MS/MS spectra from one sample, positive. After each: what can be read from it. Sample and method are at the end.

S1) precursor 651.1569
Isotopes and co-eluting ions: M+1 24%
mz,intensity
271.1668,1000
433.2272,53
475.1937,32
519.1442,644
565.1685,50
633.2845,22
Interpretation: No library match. Tentative formulas, best first: C21H37N2O17P2+, score 0.22. It comes off at 3966 s. CE 35.

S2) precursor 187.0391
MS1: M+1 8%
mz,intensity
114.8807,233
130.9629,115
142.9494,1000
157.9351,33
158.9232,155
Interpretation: Likely inorganic or metal-containing ion. (p = 0.65). It comes off at 3969 s. CE 35.

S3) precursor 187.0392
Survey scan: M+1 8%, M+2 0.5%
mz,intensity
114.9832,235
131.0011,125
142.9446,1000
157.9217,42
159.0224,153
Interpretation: Likely inorganic or metal-containing ion. (p = 0.65). It comes off at 3974 s. CE 35.

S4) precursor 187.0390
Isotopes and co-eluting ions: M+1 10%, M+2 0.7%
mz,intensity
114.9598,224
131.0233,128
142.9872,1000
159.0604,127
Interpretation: Likely inorganic or metal-containing ion. (p = 0.65). It comes off at 3978 s. CE 35.

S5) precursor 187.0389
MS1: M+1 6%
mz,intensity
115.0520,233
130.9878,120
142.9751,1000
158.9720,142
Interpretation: Likely inorganic or metal-containing ion. (p = 0.65). It comes off at 3983 s. CE 35.

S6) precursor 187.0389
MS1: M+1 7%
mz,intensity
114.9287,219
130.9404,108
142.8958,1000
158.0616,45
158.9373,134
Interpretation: Likely inorganic or metal-containing ion. (p = 0.65). It comes off at 3995 s. CE 35.

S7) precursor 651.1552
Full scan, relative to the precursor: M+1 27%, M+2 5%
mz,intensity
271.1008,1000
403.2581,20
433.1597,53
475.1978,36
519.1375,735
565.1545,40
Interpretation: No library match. Tentative formulas, best first: C21H37N2O17P2+, score 0.25. It comes off at 3997 s. CE 35.

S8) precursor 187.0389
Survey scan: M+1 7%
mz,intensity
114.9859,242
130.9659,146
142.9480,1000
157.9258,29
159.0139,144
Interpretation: Likely inorganic or metal-containing ion. (p = 0.65). It comes off at 4000 s. CE 35.

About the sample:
Listed for the study as a whole: Petroselinum crispum, blank sample
MS platform: LTQ-FT (Thermo Fisher Scientific)
Sample metadata: tissue: shoot; cultivar: Paramount; organism: Petroselinum crispum
Study: LC-MS analysis of parsley
Repository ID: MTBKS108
